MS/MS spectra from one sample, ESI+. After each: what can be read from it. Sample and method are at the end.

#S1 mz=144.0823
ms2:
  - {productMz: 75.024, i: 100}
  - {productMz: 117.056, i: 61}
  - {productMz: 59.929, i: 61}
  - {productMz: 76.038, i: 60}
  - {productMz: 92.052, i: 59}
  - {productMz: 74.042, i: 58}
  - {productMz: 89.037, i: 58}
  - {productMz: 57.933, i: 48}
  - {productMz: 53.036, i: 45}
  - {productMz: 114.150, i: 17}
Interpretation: No formula scored well. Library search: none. Retention time: 1145 s.

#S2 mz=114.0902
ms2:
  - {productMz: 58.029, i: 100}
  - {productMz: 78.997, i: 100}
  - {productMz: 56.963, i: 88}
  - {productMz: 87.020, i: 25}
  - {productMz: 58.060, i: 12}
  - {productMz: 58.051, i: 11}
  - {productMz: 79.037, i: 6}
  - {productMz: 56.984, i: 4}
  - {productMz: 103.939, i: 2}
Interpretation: Likely formula C6H11NO ([M+H]+, ion C6H12NO+). Much of the strong signal is not assigned to this ion. Retention time: 1149 s.

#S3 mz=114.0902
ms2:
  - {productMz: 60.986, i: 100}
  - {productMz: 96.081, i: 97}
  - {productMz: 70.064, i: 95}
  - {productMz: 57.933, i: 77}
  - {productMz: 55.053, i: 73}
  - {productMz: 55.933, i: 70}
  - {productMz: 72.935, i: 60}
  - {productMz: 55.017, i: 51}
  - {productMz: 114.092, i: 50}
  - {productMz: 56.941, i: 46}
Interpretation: Mass differences fit C3H9N to 55.017. By mass alone: 70.064 C4H8N+, 55.053 C4H7+, 55.017 C3H3O+. No formula scored well. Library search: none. Retention time: 1148 s.

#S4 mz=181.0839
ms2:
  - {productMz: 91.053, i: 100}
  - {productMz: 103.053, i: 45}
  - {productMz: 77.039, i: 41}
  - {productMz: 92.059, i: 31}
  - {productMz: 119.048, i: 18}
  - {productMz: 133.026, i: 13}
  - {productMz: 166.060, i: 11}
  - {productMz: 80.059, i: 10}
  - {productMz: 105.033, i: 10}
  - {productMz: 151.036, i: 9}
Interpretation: Likely formula C10H12O3 ([M+H]+, ion C10H13O3+). Retention time: 1122 s.
Peak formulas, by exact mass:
  166.060 = C9H10O3+•
  119.048 = C8H7O+
  105.033 = C7H5O+
  103.053 = C8H7+
  91.053 = C7H7+
  77.039 = C6H5+

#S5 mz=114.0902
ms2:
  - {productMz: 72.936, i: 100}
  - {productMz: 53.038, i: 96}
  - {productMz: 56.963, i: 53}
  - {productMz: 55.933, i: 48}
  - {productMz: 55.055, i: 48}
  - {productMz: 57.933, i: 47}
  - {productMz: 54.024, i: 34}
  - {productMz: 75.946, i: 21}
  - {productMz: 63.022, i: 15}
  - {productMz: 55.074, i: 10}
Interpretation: Tentative composition C6H12NO+. Much of the strong signal is not assigned to this ion. Retention time: 1120 s.

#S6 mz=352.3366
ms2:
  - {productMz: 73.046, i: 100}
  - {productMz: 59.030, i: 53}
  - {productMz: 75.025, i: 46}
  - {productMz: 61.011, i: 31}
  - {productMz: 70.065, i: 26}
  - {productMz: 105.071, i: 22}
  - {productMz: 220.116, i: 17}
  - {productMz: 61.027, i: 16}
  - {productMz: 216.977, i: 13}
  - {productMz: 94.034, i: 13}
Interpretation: By mass alone: 70.065 C4H8N+, 61.027 C2H5O2+. No formula scored well. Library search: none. Retention time: 1143 s.

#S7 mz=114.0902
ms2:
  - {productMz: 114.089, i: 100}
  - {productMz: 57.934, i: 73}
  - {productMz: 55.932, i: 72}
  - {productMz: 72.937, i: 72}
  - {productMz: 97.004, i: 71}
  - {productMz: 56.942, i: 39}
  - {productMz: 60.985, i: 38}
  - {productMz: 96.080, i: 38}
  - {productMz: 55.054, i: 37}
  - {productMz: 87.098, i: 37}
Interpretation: Likely formula C6H11NO ([M+H]+, ion C6H12NO+). Much of the strong signal is not assigned to this ion. Retention time: 1120 s.

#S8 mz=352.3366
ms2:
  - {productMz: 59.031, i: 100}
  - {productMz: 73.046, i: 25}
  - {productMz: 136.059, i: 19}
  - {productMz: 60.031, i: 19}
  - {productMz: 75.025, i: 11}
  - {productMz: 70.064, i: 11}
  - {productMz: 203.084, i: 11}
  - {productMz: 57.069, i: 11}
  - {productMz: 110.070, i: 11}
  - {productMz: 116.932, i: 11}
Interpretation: By mass alone: 110.070 C5H8N3+, 70.064 C4H8N+, 57.069 C4H9+. No formula scored well. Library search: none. Retention time: 1144 s.

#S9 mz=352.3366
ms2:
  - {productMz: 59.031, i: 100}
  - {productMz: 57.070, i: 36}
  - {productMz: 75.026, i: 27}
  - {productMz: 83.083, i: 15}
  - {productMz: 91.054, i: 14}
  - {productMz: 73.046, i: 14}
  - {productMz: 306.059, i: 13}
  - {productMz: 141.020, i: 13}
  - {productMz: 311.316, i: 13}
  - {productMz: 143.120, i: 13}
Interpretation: By mass alone: 91.054 C7H7+, 57.070 C4H9+. No formula scored well. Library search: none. Retention time: 1133 s.

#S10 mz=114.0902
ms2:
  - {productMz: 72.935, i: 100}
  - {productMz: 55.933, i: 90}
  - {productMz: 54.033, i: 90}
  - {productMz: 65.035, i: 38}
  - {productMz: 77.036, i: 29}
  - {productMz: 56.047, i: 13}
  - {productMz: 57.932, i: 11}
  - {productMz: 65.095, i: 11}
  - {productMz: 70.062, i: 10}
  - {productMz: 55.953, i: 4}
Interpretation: Tentative composition C6H12NO+. This scan alone may not settle the call. Much of the strong signal is not assigned to this ion. Retention time: 1133 s.

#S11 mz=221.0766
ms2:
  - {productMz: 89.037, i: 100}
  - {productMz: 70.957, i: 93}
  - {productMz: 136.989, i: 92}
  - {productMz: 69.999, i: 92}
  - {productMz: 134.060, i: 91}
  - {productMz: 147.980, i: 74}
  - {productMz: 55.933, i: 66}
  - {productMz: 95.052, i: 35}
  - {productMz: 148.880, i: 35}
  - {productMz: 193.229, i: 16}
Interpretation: Tentative composition C10H14NaO4+. This scan alone may not settle the call. Much of the strong signal is not assigned to this ion. Retention time: 1123 s.

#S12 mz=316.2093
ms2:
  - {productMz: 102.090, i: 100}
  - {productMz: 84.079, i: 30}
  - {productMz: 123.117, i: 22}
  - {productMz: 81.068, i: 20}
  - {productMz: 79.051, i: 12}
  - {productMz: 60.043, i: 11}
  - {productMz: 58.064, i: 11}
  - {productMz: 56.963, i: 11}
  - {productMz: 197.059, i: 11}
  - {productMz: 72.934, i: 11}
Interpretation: Likely formula C16H29NO5 ([M+H]+, ion C16H30NO5+). This scan alone may not settle the call. Retention time: 1153 s.
Peak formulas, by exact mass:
  123.117 = C9H15+
  102.090 = C5H12NO+
  84.079 = C5H10N+
  81.068 = C6H9+
  60.043 = C2H6NO+
  58.064 = C3H8N+

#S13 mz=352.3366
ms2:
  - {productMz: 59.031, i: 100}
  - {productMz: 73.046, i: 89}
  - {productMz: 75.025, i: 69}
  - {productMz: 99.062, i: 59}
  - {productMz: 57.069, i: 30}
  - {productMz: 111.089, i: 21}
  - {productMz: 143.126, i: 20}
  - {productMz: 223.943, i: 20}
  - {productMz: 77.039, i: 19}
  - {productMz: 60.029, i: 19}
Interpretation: By mass alone: 57.069 C4H9+. No formula scored well. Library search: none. Retention time: 1118 s.

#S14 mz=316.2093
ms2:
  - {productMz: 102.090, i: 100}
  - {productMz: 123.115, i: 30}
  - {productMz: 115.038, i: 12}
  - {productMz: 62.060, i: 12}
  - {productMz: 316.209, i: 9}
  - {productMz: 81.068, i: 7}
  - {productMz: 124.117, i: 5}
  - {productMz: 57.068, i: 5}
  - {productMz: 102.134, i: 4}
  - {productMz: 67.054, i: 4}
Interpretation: Likely formula C16H29NO5 ([M+H]+, ion C16H30NO5+). This scan alone may not settle the call. Retention time: 1148 s.
Peak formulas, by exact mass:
  316.209 = precursor
  123.115 = C9H15+
  115.038 = C5H7O3+
  102.090 = C5H12NO+
  67.054 = C5H7+
  62.060 = C2H8NO+

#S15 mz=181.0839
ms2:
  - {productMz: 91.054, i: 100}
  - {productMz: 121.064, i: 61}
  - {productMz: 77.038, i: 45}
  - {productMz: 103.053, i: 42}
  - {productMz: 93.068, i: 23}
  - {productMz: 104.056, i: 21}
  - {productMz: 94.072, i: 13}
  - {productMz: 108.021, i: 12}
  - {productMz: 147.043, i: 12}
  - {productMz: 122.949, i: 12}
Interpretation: Likely formula C10H12O3 ([M+H]+, ion C10H13O3+). Retention time: 1127 s.
Peak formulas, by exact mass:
  147.043 = C9H7O2+
  121.064 = C8H9O+
  103.053 = C8H7+
  91.054 = C7H7+
  77.038 = C6H5+

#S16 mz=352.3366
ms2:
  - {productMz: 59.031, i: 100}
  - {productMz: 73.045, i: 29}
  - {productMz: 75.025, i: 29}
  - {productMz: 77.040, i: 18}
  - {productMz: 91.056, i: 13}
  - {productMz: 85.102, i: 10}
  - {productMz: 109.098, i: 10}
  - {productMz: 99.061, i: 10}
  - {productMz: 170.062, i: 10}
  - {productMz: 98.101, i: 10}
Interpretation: No formula scored well. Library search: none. Retention time: 1138 s.

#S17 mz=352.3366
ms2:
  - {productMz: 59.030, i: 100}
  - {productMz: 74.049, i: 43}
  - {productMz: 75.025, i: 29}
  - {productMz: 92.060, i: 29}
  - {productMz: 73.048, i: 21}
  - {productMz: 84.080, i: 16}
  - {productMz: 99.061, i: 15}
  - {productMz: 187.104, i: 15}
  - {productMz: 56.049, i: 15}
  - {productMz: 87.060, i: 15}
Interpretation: By mass alone: 84.080 C5H10N+, 56.049 C3H6N+. No formula scored well. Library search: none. Retention time: 1154 s.

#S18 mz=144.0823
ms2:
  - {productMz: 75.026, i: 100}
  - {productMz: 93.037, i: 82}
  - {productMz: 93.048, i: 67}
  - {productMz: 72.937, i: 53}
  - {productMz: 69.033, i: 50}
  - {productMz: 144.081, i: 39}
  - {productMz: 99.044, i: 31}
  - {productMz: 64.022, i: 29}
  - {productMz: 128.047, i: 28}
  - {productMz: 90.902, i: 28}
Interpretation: No formula scored well. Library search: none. Retention time: 1145 s.

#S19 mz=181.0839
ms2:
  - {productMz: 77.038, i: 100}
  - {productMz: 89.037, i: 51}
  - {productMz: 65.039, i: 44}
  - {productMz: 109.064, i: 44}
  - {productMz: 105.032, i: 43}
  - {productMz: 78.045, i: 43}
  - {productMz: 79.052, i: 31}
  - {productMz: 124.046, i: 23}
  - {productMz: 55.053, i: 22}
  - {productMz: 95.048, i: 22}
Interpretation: Likely formula C10H12O3 ([M+H]+, ion C10H13O3+). Retention time: 1127 s.
Peak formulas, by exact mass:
  109.064 = C7H9O+
  105.032 = C7H5O+
  95.048 = C6H7O+
  78.045 = C6H6+•
  77.038 = C6H5+
  65.039 = C5H5+
  55.053 = C4H7+

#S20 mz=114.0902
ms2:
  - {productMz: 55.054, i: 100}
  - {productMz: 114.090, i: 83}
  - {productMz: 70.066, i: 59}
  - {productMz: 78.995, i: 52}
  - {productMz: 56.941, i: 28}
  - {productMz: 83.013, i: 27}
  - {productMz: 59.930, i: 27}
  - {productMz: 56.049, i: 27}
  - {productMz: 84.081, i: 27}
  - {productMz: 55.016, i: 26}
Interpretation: Likely formula C6H11NO ([M+H]+, ion C6H12NO+). Retention time: 1153 s.

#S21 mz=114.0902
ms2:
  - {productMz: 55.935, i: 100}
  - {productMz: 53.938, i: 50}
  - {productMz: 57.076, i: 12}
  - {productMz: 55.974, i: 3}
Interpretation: Tentative composition C6H12NO+. Much of the strong signal is not assigned to this ion. Retention time: 1143 s.

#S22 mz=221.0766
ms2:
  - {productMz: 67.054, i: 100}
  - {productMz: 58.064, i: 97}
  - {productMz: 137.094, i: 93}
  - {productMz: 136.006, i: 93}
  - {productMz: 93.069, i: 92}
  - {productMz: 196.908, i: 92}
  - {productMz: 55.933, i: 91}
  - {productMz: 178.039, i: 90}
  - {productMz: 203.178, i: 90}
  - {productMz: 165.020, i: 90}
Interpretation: Tentative composition C10H14NaO4+. This scan alone may not settle the call. Much of the strong signal is not assigned to this ion. Retention time: 1127 s.

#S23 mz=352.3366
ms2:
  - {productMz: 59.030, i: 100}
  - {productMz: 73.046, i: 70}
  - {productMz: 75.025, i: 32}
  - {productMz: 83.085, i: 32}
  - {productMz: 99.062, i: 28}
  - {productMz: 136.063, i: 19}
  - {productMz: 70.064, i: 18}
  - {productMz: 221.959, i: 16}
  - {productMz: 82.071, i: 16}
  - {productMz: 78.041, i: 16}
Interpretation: By mass alone: 83.085 C6H11+, 70.064 C4H8N+. No formula scored well. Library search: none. Retention time: 1149 s.

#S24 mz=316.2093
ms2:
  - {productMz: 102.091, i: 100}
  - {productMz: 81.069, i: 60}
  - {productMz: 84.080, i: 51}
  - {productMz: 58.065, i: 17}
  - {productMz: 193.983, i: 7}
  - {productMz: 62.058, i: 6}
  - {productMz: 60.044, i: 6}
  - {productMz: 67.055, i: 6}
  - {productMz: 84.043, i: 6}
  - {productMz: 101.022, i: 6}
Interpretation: Likely formula C16H29NO5 ([M+H]+, ion C16H30NO5+). Retention time: 1148 s.
Possible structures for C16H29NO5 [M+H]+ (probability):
  COC(=O)CCC(=O)OCCN1C(C)(C)CC(O)CC1(C)C (0.18)
  COC(=O)CCC(=O)OC1CC(C)(C)N(CCO)C(C)(C)C1 (in silico) (0.08)
  C=C(CC(=O)OC)OOCCN1C(C)(C)CC(O)CC1(C)C (0.06)
  none of these (0.68)
Peak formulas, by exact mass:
  102.091 = C5H12NO+
  101.022 = C4H5O3+
  84.080 = C5H10N+
  84.043 = C4H6NO+
  81.069 = C6H9+
  67.055 = C5H7+
  60.044 = C2H6NO+
  58.065 = C3H8N+

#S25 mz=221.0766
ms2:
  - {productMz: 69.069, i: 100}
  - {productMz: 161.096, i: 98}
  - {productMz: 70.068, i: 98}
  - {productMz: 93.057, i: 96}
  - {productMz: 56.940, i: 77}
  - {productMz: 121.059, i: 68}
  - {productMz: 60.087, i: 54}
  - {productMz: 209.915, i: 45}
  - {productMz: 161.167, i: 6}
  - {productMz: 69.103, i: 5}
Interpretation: Tentative composition C10H14NaO4+. This scan alone may not settle the call. Much of the strong signal is not assigned to this ion. Retention time: 1123 s.

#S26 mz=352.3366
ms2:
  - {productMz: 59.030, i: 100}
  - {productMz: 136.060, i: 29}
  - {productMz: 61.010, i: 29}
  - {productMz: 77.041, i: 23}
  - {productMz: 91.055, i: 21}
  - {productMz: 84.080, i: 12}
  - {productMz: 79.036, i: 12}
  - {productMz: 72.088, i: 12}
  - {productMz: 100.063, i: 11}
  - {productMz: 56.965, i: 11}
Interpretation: By mass alone: 84.080 C5H10N+. No formula scored well. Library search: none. Retention time: 1150 s.

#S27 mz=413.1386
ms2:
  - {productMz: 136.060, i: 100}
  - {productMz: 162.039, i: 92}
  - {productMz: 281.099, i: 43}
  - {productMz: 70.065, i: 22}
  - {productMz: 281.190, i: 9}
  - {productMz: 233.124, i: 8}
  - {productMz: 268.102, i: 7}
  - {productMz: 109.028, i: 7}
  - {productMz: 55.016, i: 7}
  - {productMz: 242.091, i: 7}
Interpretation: [M+H]+ of C15H20N6O8, probably N6-Threonylcarbamoyladenosine, CC(O)C(NC(=O)Nc1ncnc2c1ncn2C1OC(CO)C(O)C1O)C(=O)O. Class: Purine nucleosides. Retention time: 1139 s.
Possible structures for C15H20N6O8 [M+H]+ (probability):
  N6-Threonylcarbamoyladenosine, CC(O)C(NC(=O)Nc1ncnc2c1ncn2C1OC(CO)C(O)C1O)C(=O)O (0.72)
  none of these (0.28)
Peak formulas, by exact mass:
  242.091 = C13H12N3O2+
  162.039 = C5H8NO5+
  109.028 = C6H5O2+
  70.065 = C4H8N+

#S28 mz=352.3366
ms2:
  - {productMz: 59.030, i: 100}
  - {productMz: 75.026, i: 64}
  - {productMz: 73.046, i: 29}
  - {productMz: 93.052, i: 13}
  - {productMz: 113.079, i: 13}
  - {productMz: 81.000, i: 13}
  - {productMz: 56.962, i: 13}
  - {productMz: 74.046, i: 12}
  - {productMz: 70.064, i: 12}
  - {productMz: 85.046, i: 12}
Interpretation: By mass alone: 70.064 C4H8N+. No formula scored well. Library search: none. Retention time: 1138 s.

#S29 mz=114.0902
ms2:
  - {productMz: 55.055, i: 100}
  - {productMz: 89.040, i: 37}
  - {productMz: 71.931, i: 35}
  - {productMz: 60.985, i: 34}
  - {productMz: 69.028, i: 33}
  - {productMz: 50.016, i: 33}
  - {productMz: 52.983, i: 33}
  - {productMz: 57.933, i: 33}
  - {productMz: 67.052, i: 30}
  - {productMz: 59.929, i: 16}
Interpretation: Tentative composition C6H12NO+. Much of the strong signal is not assigned to this ion. Retention time: 1154 s.

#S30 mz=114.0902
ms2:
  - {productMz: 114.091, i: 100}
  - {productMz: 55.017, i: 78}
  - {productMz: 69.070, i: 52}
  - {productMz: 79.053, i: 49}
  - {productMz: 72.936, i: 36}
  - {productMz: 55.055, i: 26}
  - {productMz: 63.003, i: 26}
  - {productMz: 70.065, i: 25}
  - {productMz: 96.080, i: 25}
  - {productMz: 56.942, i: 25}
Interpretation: The ion is C6H12NO+. This scan alone may not settle the call. Retention time: 1132 s.
Possible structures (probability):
  Leucine, CC(C)CC(N)C(=O)O as [M+H-H2O]+ (0.21)
  Caprolactam, OC1=NCCCCC1 as [M+H]+ (0.03)
  none of these (0.76)
Peak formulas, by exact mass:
  114.091 = precursor
  96.080 = C6H10N+
  79.053 = C6H7+
  70.065 = C4H8N+
  69.070 = C5H9+
  55.017 = C3H3O+

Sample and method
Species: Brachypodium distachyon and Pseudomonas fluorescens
Mass spectrometer: 6520 Quadrupole Time-of-Flight LC/MS
Strain: Bd21 and SBW25
Material: plant growth solution
Data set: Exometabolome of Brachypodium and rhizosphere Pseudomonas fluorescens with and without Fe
